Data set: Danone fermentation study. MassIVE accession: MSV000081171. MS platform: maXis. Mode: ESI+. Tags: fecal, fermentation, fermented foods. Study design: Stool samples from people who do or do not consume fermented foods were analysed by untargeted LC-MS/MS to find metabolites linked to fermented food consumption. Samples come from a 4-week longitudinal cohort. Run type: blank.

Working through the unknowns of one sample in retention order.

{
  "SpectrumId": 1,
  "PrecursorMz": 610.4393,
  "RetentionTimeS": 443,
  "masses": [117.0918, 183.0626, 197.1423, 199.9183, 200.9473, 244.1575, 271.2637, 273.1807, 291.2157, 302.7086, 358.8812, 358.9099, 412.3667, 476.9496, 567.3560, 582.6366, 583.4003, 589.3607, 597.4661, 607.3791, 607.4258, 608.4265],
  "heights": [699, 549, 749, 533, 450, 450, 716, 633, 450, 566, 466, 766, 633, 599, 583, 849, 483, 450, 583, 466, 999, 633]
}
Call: Best ion formula, uncertain: C35H61O8+. What was isolated is the M+1 isotope of that ion.

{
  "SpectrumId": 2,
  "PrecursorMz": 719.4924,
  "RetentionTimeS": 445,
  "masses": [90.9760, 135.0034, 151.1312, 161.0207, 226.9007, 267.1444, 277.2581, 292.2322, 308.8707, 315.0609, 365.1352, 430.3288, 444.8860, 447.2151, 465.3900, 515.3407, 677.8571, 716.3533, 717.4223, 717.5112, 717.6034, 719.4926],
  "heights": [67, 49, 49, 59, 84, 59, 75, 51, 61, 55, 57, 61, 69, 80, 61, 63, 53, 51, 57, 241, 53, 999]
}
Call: Best ion formula, uncertain: C36H72NaO12+. Another ion of the same compound would help confirm this.

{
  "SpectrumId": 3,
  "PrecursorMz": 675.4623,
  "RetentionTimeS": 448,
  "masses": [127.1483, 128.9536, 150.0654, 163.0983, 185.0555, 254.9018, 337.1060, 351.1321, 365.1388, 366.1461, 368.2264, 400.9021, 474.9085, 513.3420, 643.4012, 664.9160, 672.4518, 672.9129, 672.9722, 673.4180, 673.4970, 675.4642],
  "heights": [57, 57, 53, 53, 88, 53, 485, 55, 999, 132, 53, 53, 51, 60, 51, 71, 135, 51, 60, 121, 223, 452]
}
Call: Best ion formula, uncertain: C34H68NaO11+. Another ion of the same compound would help confirm this.

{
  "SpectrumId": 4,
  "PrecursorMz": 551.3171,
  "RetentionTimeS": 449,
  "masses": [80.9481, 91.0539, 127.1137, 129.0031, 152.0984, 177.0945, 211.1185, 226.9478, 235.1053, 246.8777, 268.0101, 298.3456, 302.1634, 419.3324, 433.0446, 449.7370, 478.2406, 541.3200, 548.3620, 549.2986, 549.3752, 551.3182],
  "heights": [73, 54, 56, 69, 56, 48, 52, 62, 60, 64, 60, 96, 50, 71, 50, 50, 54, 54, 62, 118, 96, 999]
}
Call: Best ion formula, uncertain: C28H48NaO9+. Another ion of the same compound would help confirm this.

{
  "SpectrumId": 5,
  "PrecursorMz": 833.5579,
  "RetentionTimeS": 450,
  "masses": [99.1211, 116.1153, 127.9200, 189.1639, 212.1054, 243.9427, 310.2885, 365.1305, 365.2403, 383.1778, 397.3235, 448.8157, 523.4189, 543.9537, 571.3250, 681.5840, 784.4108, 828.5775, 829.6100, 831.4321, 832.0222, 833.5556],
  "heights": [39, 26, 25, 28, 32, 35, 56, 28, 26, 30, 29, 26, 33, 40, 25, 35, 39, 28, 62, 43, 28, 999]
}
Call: Best ion formula, uncertain: C42H82NaO14+. Another ion of the same compound would help confirm this.

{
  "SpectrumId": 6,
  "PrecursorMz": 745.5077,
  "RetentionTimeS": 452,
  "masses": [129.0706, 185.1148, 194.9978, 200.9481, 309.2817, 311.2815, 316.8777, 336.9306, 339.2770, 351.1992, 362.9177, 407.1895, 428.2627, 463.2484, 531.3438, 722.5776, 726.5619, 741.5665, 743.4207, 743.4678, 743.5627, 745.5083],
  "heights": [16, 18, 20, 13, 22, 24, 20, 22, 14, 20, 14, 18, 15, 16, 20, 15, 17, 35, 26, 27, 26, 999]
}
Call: Best ion formula, uncertain: C38H74NaO12+. A better scan would help confirm this.

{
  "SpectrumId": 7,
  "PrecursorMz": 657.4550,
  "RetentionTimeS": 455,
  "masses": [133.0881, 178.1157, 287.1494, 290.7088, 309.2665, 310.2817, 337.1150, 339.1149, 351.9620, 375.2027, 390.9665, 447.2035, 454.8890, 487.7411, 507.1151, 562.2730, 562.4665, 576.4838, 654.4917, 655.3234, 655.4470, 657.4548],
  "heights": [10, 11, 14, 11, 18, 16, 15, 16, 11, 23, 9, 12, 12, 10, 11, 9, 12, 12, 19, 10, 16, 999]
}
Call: Best ion formula, uncertain: C34H66NaO10+. Another ion of the same compound would help confirm this.

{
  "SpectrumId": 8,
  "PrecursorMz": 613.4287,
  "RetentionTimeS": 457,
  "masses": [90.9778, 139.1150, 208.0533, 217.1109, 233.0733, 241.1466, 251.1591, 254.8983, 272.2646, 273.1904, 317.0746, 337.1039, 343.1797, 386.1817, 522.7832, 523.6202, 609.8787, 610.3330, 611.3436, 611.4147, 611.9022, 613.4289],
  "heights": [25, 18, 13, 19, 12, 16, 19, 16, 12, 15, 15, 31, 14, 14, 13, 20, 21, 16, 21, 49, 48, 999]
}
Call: The ion is C32H62NaO9+. Another ion of the same compound would help confirm this.

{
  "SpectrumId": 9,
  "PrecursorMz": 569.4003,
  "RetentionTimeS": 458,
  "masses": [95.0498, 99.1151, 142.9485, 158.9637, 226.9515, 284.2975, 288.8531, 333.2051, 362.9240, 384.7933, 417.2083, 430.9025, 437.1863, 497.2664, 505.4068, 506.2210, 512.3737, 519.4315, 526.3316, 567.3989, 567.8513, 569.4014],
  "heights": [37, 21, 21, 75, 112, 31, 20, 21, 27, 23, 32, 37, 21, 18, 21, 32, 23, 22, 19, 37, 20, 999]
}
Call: Best ion formula, uncertain: C30H58NaO8+. Another ion of the same compound would help confirm this.

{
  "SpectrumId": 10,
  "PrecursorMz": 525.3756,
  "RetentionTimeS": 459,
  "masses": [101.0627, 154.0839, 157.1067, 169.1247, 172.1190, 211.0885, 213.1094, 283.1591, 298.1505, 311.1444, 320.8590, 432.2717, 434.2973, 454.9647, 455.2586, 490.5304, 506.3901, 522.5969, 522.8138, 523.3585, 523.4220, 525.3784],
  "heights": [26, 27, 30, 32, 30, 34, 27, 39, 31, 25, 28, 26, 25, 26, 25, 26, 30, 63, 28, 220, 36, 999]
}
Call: Best ion formula, uncertain: C28H54NaO7+. A better scan would help confirm this.

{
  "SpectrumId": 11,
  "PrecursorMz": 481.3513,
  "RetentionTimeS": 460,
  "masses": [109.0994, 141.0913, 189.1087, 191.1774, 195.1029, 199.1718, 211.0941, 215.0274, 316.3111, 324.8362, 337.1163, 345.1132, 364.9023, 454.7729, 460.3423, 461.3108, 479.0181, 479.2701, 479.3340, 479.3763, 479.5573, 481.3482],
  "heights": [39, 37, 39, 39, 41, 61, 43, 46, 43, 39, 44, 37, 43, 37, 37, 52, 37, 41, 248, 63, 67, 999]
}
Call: Best ion formula, uncertain: C26H50NaO6+. Another ion of the same compound would help confirm this.

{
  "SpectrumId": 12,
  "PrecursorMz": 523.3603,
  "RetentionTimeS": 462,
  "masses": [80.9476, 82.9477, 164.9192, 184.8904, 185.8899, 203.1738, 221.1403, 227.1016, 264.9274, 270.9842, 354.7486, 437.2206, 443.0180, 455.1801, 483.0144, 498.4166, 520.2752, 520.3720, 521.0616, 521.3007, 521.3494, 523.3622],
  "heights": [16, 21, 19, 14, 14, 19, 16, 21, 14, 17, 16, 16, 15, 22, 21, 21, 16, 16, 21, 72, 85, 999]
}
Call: Best ion formula, uncertain: C30H51O7+. A better scan would help confirm this.

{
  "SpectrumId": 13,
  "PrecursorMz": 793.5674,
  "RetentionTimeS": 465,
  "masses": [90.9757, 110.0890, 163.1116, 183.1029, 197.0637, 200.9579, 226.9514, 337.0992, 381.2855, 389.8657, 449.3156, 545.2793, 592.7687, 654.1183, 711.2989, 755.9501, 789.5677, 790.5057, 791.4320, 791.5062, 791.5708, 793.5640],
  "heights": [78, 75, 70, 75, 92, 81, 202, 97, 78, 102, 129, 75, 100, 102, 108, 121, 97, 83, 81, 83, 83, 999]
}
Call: Best ion formula, uncertain: C40H82NaO13+. Another ion of the same compound would help confirm this.

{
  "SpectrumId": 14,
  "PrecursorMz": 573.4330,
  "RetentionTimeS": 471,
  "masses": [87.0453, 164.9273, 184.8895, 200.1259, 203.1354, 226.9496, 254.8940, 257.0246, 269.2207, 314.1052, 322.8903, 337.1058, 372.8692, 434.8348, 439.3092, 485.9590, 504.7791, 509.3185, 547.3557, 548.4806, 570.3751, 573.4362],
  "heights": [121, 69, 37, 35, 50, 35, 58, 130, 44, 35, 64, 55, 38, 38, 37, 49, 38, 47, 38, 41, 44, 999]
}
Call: Best ion formula, uncertain: C32H61O8+. A better scan would help confirm this.

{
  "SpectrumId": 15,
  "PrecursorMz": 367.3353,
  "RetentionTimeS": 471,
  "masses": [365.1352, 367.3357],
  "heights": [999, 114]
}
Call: The ion is C27H43+. A better scan would help confirm this. Some main peaks are unassigned, so the spectrum may be mixed.

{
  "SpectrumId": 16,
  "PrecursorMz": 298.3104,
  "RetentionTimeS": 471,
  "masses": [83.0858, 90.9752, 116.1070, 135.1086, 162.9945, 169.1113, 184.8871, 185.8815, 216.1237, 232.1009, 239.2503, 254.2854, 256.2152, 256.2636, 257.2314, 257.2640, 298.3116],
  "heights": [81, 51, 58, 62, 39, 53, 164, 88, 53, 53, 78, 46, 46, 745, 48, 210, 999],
  "ann": ["C6H11+", "", "C6H14NO+ (C13H26 lost)", "", "", "", "", "", "", "", "", "", "", "C16H34NO+ (C3H6 lost)", "", "", "C19H40NO+ (precursor)"]
}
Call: Ion C19H40NO+, likely [M+H]+ of C19H39NO; structure open. Estimated probability 0.85.
Candidates for C19H39NO [M+H]+, with the chance of each: Palmitoylisopropylamide, CCCCCCCCCCCCCCCC(=O)NC(C)C, p=8%; Hexadecanoic acid propylamide, CCCCCCCCCCCCCCCC(=O)NCCC, p=3%; not listed, p=89%

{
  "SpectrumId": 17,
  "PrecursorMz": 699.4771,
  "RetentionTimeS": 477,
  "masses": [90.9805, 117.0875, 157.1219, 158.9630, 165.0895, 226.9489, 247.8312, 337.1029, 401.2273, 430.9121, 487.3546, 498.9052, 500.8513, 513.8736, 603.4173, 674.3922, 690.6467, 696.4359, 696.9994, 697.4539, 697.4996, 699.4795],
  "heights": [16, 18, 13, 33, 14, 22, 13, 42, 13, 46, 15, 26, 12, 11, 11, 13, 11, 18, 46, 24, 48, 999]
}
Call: Best ion formula, uncertain: C40H68NaO8+. Another ion of the same compound would help confirm this.

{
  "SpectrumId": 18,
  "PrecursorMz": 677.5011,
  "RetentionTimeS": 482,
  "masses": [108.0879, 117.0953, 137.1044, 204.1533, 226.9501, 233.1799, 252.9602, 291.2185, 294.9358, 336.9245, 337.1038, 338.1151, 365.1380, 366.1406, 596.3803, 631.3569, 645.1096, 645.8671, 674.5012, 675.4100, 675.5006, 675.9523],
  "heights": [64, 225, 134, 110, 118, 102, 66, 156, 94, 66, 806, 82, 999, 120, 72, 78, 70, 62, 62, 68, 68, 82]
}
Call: Best ion formula, uncertain: C40H69O8+. A better scan would help confirm this.

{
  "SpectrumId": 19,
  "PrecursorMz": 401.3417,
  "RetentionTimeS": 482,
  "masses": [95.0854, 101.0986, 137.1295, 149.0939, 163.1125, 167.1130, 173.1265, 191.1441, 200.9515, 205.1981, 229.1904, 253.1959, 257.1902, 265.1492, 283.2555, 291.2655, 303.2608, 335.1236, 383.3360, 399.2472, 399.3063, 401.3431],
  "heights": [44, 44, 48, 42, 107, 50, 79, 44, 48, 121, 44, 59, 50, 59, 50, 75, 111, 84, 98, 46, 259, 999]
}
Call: Best ion formula, uncertain: C27H45O2+.

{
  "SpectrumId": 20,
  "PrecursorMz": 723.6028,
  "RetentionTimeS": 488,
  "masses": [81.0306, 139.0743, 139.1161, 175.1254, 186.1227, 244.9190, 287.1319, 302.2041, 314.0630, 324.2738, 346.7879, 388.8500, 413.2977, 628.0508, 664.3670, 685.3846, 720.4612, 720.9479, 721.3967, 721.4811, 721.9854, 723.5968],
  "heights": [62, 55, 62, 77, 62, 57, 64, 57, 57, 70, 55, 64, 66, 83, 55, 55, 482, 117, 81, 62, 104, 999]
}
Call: Best ion formula, uncertain: C44H80N2NaO4+. Another ion of the same compound would help confirm this.

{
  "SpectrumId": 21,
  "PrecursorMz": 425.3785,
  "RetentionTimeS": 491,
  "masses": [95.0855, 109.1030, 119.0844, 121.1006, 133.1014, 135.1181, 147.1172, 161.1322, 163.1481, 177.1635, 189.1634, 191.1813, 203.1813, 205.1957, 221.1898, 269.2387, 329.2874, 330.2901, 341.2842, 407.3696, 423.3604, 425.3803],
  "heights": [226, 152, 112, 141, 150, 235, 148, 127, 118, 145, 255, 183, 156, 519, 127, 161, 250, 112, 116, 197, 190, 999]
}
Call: Fragments with one fitting formula: 163.1481 C12H19+, 161.1322 C12H17+, 147.1172 C11H15+, 133.1014 C10H13+, 121.1006 C9H13+, 119.0844 C9H11+, 95.0855 C7H11+.

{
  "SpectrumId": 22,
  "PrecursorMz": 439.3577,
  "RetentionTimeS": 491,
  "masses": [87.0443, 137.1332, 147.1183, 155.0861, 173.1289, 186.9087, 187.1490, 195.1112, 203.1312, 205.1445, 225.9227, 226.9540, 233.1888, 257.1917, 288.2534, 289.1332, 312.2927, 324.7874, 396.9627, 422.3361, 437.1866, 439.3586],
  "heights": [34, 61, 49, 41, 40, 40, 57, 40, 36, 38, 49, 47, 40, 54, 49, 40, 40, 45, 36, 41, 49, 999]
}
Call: The ion is C30H47O2+. A better scan would help confirm this.
